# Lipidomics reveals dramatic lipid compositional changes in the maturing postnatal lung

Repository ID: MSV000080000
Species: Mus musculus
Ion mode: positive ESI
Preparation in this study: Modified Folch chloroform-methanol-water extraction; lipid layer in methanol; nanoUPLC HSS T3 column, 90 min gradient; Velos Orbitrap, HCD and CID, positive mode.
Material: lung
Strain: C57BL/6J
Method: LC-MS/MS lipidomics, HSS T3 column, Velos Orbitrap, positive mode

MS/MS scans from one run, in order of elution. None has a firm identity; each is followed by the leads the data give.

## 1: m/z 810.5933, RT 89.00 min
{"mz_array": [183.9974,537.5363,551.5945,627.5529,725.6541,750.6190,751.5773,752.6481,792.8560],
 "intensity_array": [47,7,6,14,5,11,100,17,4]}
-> Ion formula probably C46H85NO8P+. Much of the strong signal is not assigned to this ion.

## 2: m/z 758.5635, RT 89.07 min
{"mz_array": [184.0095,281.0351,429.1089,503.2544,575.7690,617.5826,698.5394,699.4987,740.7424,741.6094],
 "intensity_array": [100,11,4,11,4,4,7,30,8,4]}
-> Ion formula probably C42H81NO8P+. A better scan would help confirm this.

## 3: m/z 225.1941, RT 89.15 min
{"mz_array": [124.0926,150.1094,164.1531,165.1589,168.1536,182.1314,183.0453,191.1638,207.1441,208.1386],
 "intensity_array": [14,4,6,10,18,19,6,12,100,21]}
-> Ion formula C13H25N2O+; adduct and structure open. A better scan would help confirm this. Much of the strong signal is not assigned to this ion.

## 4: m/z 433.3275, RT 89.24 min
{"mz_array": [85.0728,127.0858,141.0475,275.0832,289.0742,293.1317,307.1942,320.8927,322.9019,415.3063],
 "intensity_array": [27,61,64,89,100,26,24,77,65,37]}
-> Low-mass fragments fit 127.0858 C6H11N2O+.

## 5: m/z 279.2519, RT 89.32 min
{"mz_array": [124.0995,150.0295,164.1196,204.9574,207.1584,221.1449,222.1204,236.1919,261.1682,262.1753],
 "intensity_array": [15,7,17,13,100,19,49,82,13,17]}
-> Ion formula probably C16H31N4+. A better scan would help confirm this. Much of the strong signal is not assigned to this ion.

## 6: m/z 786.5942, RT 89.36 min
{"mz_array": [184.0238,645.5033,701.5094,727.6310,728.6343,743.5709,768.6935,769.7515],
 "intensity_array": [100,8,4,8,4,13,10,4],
 "annotation": ["C7H6NO5+","","","","","","",""]}
-> Ion formula probably C44H85NO8P+. Likely class: Glycerophospholipids. (p = 0.74)

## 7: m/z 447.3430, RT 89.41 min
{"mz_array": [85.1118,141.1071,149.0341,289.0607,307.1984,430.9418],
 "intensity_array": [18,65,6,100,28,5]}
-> Ion formula probably C28H47O4+. A better scan would help confirm this. Much of the strong signal is not assigned to this ion.

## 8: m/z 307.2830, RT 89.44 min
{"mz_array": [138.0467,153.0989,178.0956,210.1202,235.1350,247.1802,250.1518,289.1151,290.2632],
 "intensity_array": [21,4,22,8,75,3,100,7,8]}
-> Ion formula C18H35N4+; adduct and structure open. A better scan would help confirm this. Much of the strong signal is not assigned to this ion.

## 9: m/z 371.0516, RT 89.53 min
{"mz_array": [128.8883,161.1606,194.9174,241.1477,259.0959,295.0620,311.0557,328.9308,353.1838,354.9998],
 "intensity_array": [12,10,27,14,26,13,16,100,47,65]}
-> Reads as metal adduct ion. A better scan would help confirm this. (p = 0.76)

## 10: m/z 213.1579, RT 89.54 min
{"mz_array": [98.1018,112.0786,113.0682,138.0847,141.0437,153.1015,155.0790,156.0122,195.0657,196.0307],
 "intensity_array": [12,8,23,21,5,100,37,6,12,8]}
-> Ion formula probably C11H21N2O2+. Much of the strong signal is not assigned to this ion.

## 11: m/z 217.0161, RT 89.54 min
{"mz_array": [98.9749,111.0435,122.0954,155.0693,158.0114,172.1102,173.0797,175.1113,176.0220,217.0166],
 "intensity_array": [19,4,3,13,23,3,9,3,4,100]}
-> Low-mass fragments fit 111.0435 C6H7O2+.

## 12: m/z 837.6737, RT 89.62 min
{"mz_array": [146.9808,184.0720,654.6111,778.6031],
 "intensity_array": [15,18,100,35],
 "annotation": ["C2H5NaO4P+","","C42H81NNaO2+","C44H86NNaO6P+"]}
-> Probably SM 42:1;O2, C47H95N2O6P, as [M+Na]+. (p = 0.81)

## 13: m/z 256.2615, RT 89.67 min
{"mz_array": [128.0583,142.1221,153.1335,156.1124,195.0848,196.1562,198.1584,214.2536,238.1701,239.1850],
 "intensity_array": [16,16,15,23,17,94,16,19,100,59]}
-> Ion formula probably C16H34NO+. Much of the strong signal is not assigned to this ion.

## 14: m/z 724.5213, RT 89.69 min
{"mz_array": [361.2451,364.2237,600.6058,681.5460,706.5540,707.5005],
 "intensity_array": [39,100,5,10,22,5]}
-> Ion formula probably C41H75NO7P+. A better scan would help confirm this. (p = 0.70)

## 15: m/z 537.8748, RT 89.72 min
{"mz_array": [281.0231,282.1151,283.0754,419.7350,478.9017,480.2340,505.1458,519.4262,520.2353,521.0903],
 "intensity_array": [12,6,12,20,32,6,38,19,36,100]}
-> Reads as inorganic or metal-containing ion. A better scan would help confirm this. (p = 0.78)

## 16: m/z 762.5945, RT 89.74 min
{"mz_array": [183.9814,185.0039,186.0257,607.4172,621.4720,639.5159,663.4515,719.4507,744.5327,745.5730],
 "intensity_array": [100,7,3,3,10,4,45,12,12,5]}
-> Ion formula probably C42H85NO8P+. A better scan would help confirm this. Much of the strong signal is not assigned to this ion.

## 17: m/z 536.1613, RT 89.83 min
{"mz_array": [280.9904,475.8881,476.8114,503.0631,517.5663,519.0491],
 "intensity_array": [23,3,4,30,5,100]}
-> Reads as siloxane background ion. A better scan would help confirm this. (p = 0.93)

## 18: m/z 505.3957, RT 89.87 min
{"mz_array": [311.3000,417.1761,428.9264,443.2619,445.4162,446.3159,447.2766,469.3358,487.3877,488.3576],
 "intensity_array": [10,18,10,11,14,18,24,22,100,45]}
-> Ion formula probably C30H53N2O4+.

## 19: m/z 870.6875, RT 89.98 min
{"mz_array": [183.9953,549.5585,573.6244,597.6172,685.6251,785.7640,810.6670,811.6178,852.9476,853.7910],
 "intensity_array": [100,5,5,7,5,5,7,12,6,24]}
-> Ion formula probably C50H97NO8P+.
